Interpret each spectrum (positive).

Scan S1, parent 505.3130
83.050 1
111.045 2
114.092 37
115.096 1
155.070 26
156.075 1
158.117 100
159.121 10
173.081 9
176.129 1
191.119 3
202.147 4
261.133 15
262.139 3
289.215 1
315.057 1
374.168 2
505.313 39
Best ion formula, uncertain: C24H45N2O9+. (p = 0.50). Elutes at 1.0 min.
Assigned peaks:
  114.092 = C6H12NO+
  158.117 = C8H16NO2+
  261.133 = C12H21O6+
  505.313 = precursor

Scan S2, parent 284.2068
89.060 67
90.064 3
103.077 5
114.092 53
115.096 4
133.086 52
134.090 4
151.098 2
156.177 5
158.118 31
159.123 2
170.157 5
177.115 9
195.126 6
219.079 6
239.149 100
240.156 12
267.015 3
Best ion formula, uncertain: C12H30NO6+. Likely class: Organooxygen compounds. A better scan would help confirm this. (p = 0.80). Elutes at 1.0 min.
Assigned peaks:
  89.060 = C4H9O2+
  103.077 = C5H11O2+
  133.086 = C6H13O3+
  156.177 = C10H22N+
  239.149 = C10H23O6+ (loss of C2H7N)

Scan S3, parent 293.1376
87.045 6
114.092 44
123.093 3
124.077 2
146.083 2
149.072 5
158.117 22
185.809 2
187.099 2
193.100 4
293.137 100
Small ions: 123.093 C7H11N2+, 87.045 C4H7O2+. No confident formula. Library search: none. Elutes at 1.0 min.

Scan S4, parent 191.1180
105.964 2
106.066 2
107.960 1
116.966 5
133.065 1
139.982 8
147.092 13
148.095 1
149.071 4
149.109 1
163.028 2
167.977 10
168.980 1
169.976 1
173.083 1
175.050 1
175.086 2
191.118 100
Best ion formula, uncertain: C11H15N2O+. A better scan would help confirm this. Elutes at 1.0 min.

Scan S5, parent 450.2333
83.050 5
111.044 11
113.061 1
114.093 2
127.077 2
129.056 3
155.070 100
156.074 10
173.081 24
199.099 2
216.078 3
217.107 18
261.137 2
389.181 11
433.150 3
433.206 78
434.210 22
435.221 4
Likely 1,4,7,14,17,20-hexaoxacyclohexacosane-8,13,21,26-tetrone, O=C1CCCCC(=O)OCCOCCOC(=O)CCCCC(=O)OCCOCCO1 (C20H32O10, [M+NH4]+). Likely class: Carboxylic acids and derivatives. (p = 0.74). Elutes at 1.0 min.
Assigned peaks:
  83.050 = C5H7O+
  111.044 = C6H7O2+
  217.107 = C10H17O5+
  389.181 = C18H29O9+ (loss of C2H7NO)
  433.206 = C20H33O10+ (loss of NH3)
Candidates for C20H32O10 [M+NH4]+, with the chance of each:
  0.74 1,4,7,14,17,20-hexaoxacyclohexacosane-8,13,21,26-tetrone, O=C1CCCCC(=O)OCCOCCOC(=O)CCCCC(=O)OCCOCCO1
  0.26 something else

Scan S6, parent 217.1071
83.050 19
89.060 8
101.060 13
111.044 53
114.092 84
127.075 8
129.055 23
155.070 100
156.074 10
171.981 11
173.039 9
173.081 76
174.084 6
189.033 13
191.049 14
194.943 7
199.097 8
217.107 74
Best ion formula, uncertain: C10H17O5+. Likely class: Carboxylic acids and derivatives. (p = 0.78). Elutes at 0.9 min.
Assigned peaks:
  83.050 = C5H7O+
  89.060 = C4H9O2+
  101.060 = C5H9O2+
  111.044 = C6H7O2+
  127.075 = C7H11O2+ (loss of C3H6O3)
  129.055 = C6H9O3+ (loss of C4H8O2)
  199.097 = C10H15O4+ (loss of H2O)
  217.107 = precursor

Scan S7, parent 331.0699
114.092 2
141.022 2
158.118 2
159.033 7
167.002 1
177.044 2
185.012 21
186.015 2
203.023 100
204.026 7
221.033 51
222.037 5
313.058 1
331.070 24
Precursor loses C6H10O4 to 185.012. Candidate ion formulas, none certain: C12H16N2O7P+, score 0.60; C11H15N4O6S+, score 0.24. Top candidate: [M+H]+ of C12H15N2O7P. If C12H16N2O7P+: assigned ions: 221.033 C6H10N2O5P+, 203.023 C6H8N2O4P+, 185.012 C6H6N2O3P+. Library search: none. Elutes at 1.0 min.

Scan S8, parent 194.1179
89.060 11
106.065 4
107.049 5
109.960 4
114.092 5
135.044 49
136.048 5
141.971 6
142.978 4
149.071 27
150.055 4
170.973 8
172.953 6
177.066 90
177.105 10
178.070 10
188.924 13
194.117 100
Composition C11H16NO2+; not identified further. Elutes at 1.0 min.

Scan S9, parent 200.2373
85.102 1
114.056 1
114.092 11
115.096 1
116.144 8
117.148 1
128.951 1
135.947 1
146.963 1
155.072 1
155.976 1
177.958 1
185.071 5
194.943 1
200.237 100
Best ion formula, uncertain: C13H30N+. Elutes at 1.0 min.

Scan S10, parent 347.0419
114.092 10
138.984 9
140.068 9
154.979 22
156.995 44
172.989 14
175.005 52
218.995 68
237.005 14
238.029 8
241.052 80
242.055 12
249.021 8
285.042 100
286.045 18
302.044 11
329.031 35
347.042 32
Reads as metal adduct ion. (p = 0.59). Elutes at 1.0 min.

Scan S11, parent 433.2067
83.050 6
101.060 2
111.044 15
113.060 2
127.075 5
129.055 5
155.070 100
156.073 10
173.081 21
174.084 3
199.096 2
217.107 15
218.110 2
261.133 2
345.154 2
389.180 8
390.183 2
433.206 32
Tentatively 1,4,7,14,17,20-hexaoxacyclohexacosane-8,13,21,26-tetrone, O=C1CCCCC(=O)OCCOCCOC(=O)CCCCC(=O)OCCOCCO1 (C20H32O10, [M+H]+). Likely class: Carboxylic acids and derivatives. (p = 0.67). Elutes at 1.0 min.
Assigned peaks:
  83.050 = C5H7O+
  111.044 = C6H7O2+
  127.075 = C7H11O2+
  129.055 = C6H9O3+
  217.107 = C10H17O5+
  389.180 = C18H29O9+ (loss of C2H4O)
  433.206 = precursor
Candidates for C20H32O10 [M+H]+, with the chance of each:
  0.67 1,4,7,14,17,20-hexaoxacyclohexacosane-8,13,21,26-tetrone, O=C1CCCCC(=O)OCCOCCOC(=O)CCCCC(=O)OCCOCCO1
  0.33 something else

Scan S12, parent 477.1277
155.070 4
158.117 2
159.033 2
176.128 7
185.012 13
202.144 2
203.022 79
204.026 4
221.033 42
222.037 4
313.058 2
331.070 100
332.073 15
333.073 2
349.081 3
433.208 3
Reads as metal adduct ion. (p = 0.73). Elutes at 1.0 min.

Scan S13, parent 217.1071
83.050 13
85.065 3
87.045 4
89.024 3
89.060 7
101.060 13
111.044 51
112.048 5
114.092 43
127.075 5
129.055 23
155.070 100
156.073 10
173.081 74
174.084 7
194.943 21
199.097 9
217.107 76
Best ion formula, uncertain: C10H17O5+. Likely class: Carboxylic acids and derivatives. (p = 0.78). Elutes at 1.0 min.
Assigned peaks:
  83.050 = C5H7O+
  87.045 = C4H7O2+
  89.060 = C4H9O2+
  101.060 = C5H9O2+
  111.044 = C6H7O2+
  127.075 = C7H11O2+ (loss of C3H6O3)
  129.055 = C6H9O3+ (loss of C4H8O2)
  199.097 = C10H15O4+ (loss of H2O)
  217.107 = precursor

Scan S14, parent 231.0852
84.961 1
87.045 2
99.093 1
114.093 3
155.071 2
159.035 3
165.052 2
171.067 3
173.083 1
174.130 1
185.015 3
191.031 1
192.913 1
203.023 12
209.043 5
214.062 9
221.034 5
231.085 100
Best ion formula, uncertain: C9H12N4NaO2+. A better scan would help confirm this. Elutes at 1.0 min.

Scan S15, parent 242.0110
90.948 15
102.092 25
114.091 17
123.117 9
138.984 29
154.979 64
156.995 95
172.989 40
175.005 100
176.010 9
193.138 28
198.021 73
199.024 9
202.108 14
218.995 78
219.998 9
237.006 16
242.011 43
Probably not a sample metabolite as such: iron adduct ion, FeC8H12NO4+. (p = 0.91). Elutes at 1.0 min.

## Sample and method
Sample origin: Homo sapiens
Acquired on: Q Exactive
Study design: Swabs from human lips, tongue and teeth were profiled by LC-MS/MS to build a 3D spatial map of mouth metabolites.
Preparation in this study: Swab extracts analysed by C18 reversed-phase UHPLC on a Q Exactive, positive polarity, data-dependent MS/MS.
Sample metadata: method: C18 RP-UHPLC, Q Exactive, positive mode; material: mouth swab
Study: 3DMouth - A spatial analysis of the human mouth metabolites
